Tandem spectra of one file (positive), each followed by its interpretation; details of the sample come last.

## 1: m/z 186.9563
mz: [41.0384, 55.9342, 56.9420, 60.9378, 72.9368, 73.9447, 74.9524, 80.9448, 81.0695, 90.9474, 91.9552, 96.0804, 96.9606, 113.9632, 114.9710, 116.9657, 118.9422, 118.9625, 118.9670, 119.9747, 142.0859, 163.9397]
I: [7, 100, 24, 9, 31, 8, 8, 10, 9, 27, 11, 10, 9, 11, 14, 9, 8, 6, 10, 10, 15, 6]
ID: Likely inorganic or metal-containing ion. RT = 2.3 min CE 35.

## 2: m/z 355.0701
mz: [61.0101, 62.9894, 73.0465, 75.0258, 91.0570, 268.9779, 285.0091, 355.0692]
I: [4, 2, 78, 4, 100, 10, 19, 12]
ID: Likely siloxane background ion. RT = 2.1 min CE 35.

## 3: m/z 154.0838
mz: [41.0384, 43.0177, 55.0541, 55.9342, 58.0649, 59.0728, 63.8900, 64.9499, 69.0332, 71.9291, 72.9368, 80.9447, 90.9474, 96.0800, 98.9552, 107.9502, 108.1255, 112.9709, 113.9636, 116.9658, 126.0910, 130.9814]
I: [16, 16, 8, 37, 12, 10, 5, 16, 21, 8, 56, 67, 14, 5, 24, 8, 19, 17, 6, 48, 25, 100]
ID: Ion formula C6H13NNaO2+; adduct and structure open. Another ion of the same compound would help confirm this. Much of the strong signal is not assigned to this ion. RT = 2.1 min CE 35.

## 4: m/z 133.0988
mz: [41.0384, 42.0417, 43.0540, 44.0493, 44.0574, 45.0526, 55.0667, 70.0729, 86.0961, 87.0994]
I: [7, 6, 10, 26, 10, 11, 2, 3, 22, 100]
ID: Small ions: 86.0961 C5H12N+, 44.0493 C2H6N+, 43.0540 C3H7+, 41.0384 C3H5+. No formula scored well. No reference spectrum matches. The spectrum may be mixed. RT = 2.1 min CE 35.

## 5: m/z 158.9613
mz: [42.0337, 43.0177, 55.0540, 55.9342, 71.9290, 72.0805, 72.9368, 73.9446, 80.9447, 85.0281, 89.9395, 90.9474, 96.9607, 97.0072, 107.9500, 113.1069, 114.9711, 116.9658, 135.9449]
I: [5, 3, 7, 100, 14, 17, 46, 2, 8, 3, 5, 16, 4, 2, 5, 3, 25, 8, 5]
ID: Likely inorganic or metal-containing ion. RT = 2.2 min CE 35.

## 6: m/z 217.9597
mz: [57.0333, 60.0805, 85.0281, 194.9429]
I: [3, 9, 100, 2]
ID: Reads as salt cluster ion (C4H7NO3NaK2+). A better scan would help confirm this. The spectrum may be mixed. RT = 2.2 min CE 35.

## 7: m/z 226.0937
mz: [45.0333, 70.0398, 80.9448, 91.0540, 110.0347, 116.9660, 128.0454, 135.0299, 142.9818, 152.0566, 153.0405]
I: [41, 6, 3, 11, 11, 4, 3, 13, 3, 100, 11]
label: ["C2H5O+ (C6H7N5O2 lost)", null, null, null, "C4H4N3O+ (C4H8N2O2 lost)", null, null, "C5H3N4O+ (C3H9NO2 lost)", null, "C5H6N5O+ (C3H6O2 lost)", "C5H5N4O2+ (C3H7NO lost)"]
ID: Tentatively Acyclovir, Nc1nc(O)c2ncn(COCCO)c2n1 or a related isomer (C8H11N5O3, [M+H]+). Class: Imidazopyrimidines. RT = 2.0 min CE 35.
Chance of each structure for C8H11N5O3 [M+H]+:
Acyclovir, Nc1nc(O)c2ncn(COCCO)c2n1 0.38
2-amino-7-(2-hydroxyethoxymethyl)-1H-purin-6-one, Nc1nc2ncn(COCCO)c2c(=O)[nH]1 0.05
Nc1nc2nn(COCCO)cc2c(=O)[nH]1 0.05
6-amino-7-(2-hydroxyethoxymethyl)-1H-purin-2-one, Nc1[nH]c(=O)nc2ncn(COCCO)c12 0.05
2-amino-9-[2-(hydroxymethoxy)ethyl]-1H-purin-6-one, Nc1nc2c(ncn2CCOCO)c(=O)[nH]1 0.04
not listed 0.43

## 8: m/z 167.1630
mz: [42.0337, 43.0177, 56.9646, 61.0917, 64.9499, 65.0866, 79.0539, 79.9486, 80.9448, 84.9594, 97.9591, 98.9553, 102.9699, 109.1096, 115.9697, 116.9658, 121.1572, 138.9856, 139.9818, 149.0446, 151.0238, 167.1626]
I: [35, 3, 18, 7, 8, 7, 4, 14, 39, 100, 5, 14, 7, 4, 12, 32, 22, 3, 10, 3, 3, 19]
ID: Losses from the precursor: CH2O2 to 121.1572. No formula scored well. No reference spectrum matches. RT = 2.2 min CE 35.

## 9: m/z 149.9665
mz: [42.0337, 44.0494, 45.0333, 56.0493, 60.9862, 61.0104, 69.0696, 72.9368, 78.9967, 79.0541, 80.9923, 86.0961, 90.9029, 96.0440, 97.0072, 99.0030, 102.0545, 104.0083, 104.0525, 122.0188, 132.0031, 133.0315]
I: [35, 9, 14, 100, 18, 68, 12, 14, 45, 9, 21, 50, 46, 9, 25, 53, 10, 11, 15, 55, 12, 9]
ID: No formula scored well. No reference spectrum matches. RT = 1.9 min CE 35.

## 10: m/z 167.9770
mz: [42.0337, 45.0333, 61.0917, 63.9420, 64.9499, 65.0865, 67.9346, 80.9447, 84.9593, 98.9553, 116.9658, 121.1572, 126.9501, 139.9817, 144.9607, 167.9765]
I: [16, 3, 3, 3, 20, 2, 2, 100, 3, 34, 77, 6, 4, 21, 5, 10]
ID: Likely inorganic or metal-containing ion. RT = 2.1 min CE 35.

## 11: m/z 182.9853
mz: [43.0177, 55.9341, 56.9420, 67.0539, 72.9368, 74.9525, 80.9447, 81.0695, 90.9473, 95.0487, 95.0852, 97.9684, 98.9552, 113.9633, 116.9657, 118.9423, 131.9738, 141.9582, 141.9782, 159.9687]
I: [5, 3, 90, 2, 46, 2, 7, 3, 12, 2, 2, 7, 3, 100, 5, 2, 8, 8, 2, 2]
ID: Likely inorganic or metal-containing ion. A better scan would help confirm this. RT = 2.0 min CE 35.

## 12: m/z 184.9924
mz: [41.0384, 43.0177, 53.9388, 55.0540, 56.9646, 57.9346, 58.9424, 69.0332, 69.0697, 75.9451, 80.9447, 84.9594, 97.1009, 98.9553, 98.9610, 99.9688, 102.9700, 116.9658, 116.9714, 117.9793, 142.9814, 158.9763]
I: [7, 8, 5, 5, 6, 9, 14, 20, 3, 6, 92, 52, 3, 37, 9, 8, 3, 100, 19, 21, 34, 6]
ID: Likely inorganic or metal-containing ion. RT = 2.0 min CE 35.

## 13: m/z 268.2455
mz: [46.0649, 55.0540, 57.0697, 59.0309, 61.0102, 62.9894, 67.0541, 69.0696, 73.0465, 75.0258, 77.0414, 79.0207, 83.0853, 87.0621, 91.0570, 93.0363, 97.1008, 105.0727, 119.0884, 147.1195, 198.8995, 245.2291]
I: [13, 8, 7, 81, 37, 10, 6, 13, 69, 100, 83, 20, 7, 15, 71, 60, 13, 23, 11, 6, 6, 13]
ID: Small ions: 67.0541 C5H7+, 57.0697 C4H9+, 55.0540 C4H7+, 46.0649 C2H8N+. No formula scored well. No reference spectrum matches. RT = 2.1 min CE 35.

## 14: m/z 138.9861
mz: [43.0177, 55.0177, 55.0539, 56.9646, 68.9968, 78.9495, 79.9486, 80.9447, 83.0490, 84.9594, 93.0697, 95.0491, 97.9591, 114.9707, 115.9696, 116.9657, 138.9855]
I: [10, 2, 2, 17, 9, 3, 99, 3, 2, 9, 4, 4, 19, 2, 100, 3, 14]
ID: Likely inorganic or metal-containing ion. RT = 1.9 min CE 35.

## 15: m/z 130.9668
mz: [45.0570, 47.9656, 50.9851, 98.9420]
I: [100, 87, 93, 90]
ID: Likely inorganic or metal-containing ion. RT = 2.1 min CE 35.

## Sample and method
Source: Homo sapiens
Acquired on: Thermo Orbitrap Fusion Lumos Tribrid
Run details: time: day 28 after CAR T infusion; method: reversed-phase positive; clinical group: leukemia, long-term responder to CD19 CAR T therapy; material: bone marrow serum; treatment: CD19 CAR T cell therapy; sample source: Bone marrow serum
Project: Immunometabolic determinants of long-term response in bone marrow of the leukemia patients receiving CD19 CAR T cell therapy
